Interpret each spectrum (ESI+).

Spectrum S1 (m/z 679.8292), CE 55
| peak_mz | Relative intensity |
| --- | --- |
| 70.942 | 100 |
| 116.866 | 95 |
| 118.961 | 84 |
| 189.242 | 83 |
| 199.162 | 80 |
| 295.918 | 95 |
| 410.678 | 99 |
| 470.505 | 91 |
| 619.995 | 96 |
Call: Reads as inorganic or metal-containing ion. Retention time: 1746 s.

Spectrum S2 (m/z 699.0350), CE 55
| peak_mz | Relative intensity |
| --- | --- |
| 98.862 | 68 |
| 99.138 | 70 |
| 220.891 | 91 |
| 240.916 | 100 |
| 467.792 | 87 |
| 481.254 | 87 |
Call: Reads as inorganic or metal-containing ion. Retention time: 1750 s.

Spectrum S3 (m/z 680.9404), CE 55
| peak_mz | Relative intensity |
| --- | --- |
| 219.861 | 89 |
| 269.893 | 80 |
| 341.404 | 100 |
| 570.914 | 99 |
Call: Reads as inorganic or metal-containing ion. Retention time: 1753 s.

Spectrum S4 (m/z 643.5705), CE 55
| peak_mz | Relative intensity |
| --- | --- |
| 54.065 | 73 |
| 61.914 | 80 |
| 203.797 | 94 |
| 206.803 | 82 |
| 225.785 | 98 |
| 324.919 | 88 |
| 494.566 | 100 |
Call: Reads as inorganic or metal-containing ion. Retention time: 1755 s.

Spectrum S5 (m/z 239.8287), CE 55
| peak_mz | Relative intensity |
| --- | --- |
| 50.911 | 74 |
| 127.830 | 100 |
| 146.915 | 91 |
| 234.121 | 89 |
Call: Reads as inorganic or metal-containing ion. Retention time: 1767 s.

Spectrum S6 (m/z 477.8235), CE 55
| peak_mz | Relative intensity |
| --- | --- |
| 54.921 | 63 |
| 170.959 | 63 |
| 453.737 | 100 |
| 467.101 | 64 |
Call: Reads as inorganic or metal-containing ion. Retention time: 1790 s.

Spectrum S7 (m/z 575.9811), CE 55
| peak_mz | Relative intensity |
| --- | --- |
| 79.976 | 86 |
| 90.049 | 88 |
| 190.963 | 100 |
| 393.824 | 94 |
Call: Reads as inorganic or metal-containing ion. Retention time: 1797 s.

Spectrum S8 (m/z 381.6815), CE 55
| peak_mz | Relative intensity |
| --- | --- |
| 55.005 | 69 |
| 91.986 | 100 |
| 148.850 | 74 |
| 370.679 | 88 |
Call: Reads as inorganic or metal-containing ion. Retention time: 1810 s.

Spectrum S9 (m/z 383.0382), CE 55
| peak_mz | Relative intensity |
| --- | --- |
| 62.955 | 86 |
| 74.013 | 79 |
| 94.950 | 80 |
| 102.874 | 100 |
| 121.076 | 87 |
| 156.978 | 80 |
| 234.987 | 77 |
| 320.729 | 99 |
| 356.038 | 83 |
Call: Reads as inorganic or metal-containing ion. Retention time: 1814 s.

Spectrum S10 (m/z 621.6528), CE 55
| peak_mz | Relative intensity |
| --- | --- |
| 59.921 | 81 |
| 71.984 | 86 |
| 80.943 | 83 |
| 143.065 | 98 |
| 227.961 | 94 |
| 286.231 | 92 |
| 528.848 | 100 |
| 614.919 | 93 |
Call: Reads as inorganic or metal-containing ion. Retention time: 1815 s.

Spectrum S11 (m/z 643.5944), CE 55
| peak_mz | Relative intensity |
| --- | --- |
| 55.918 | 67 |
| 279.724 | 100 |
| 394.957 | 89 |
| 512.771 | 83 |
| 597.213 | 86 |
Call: Reads as inorganic or metal-containing ion. Retention time: 1871 s.

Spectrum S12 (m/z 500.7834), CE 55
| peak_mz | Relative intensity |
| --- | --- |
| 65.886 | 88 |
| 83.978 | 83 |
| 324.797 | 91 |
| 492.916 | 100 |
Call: Reads as inorganic or metal-containing ion. Retention time: 1872 s.

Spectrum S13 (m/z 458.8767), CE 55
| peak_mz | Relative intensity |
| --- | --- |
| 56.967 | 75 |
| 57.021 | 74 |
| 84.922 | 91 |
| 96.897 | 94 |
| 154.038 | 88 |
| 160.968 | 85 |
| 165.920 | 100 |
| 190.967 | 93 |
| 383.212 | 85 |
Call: Reads as inorganic or metal-containing ion. Retention time: 1894 s.

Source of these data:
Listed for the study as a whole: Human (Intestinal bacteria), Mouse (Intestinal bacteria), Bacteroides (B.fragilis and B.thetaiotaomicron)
Acquired on: Thermo Q-Exactive HF
Sample metadata: method: Fmoc-derivatization-LC-HRMS; treatment: 13C-labelled inulin tracer; material: microbial cells; time: 24 h; sample source: Human feces
Study: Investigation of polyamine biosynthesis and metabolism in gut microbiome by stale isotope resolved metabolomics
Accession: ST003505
